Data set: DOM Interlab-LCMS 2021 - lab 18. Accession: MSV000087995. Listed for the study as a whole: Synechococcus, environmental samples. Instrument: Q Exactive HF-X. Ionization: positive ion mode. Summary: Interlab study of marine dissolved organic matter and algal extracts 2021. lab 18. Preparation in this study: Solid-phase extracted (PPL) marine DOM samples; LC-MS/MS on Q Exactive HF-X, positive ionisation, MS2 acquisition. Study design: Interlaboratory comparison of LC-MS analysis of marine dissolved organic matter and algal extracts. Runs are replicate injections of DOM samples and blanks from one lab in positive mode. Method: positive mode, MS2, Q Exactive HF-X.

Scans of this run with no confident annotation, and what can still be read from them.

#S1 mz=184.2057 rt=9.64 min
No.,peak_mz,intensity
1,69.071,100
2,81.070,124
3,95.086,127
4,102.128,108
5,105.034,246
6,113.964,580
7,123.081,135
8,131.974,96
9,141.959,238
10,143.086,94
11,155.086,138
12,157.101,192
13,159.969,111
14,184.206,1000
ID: Tentative composition C12H26N+. The call may need more than this one scan.

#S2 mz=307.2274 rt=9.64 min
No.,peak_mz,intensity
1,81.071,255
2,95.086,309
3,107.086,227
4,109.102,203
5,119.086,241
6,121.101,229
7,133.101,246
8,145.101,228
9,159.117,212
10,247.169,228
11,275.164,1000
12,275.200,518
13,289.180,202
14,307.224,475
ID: Ion formula C19H31O3+; adduct and structure open.
Peak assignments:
m/z 81.071 C6H9+
m/z 95.086 C7H11+
m/z 107.086 C8H11+
m/z 109.102 C8H13+
m/z 119.086 C9H11+
m/z 121.101 C9H13+
m/z 133.101 C10H13+
m/z 145.101 C11H13+
m/z 159.117 C12H15+
m/z 247.169 C16H23O2+ loss of C3H8O
m/z 275.200 C18H27O2+ loss of CH4O

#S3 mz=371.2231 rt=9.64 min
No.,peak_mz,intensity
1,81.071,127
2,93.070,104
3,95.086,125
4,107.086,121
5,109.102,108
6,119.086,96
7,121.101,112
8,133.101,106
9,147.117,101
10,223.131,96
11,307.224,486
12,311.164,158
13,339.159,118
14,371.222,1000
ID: Tentative composition C23H31O4+.
Peak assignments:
m/z 81.071 C6H9+
m/z 93.070 C7H9+
m/z 95.086 C7H11+
m/z 107.086 C8H11+
m/z 109.102 C8H13+
m/z 119.086 C9H11+
m/z 121.101 C9H13+
m/z 133.101 C10H13+
m/z 147.117 C11H15+
m/z 311.164 C20H23O3+ loss of C3H8O
m/z 371.222 C23H31O4+ precursor

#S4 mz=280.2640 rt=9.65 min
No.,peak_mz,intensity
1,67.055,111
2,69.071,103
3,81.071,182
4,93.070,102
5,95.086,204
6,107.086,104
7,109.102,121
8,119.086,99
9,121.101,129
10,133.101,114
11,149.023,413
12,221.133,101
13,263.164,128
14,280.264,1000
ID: Tentative composition C18H34NO+.
Peak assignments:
m/z 67.055 C5H7+
m/z 69.071 C5H9+
m/z 81.071 C6H9+
m/z 93.070 C7H9+
m/z 95.086 C7H11+
m/z 107.086 C8H11+
m/z 109.102 C8H13+
m/z 119.086 C9H11+
m/z 121.101 C9H13+
m/z 133.101 C10H13+
m/z 280.264 C18H34NO+ precursor

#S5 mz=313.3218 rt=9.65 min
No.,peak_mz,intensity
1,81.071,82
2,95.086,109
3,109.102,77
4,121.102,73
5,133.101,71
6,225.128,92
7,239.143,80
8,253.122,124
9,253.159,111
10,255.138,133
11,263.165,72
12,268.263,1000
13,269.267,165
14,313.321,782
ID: C19H41N2O+; most likely C19H40N2O as [M+H]+. No structure assigned.
Peak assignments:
m/z 81.071 C6H9+
m/z 95.086 C7H11+
m/z 109.102 C8H13+
m/z 121.102 C9H13+
m/z 133.101 C10H13+
m/z 268.263 C17H34NO+ loss of C2H7N
m/z 313.321 C19H41N2O+ precursor

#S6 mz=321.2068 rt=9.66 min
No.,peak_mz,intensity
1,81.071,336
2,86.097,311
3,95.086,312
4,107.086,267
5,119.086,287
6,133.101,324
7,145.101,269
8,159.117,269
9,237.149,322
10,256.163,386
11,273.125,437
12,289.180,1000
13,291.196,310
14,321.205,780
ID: Precursor loses CH2O to 291.196, CH4O to 289.180. Small ions: 159.117 C12H15+, 145.101 C11H13+, 133.101 C10H13+, 119.086 C9H11+, 107.086 C8H11+, 95.086 C7H11+, 86.097 C5H12N+, 81.071 C6H9+. No confident formula. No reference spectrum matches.

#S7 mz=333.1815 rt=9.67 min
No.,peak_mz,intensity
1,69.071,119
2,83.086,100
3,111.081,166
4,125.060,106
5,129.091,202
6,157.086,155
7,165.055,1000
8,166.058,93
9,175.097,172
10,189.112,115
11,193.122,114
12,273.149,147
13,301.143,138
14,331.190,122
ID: [M+H]+ of C18H24N2O4; best candidate, uncertain: Isoxaben, CCC(C)(CC)c1cc(NC(=O)c2c(OC)cccc2OC)on1. Likely class: Benzene and substituted derivatives.
Peak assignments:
m/z 69.071 C5H9+
m/z 83.086 C6H11+
m/z 111.081 C7H11O+
m/z 125.060 C7H9O2+
m/z 129.091 C7H13O2+
m/z 157.086 C8H13O3+
m/z 165.055 C9H9O3+
m/z 175.097 C8H15O4+
m/z 189.112 C9H17O4+
m/z 193.122 C12H17O2+
m/z 273.149 C17H21O3+ loss of CH4N2O
Ranked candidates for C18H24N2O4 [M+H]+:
Isoxaben, CCC(C)(CC)c1cc(NC(=O)c2c(OC)cccc2OC)on1 0.62
something else 0.38

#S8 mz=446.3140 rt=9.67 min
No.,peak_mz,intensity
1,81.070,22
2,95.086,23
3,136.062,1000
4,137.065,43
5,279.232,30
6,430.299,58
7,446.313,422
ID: Tentative composition C24H40N5O3+.
Peak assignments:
m/z 136.062 C5H6N5+
m/z 446.313 C24H40N5O3+ precursor
Ranked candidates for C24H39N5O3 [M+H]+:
COC(=O)CCCCCCCCCCCCCCCCC(=O)Nc1ncnc2nc[nH]c12 (in silico) 0.11
something else 0.89
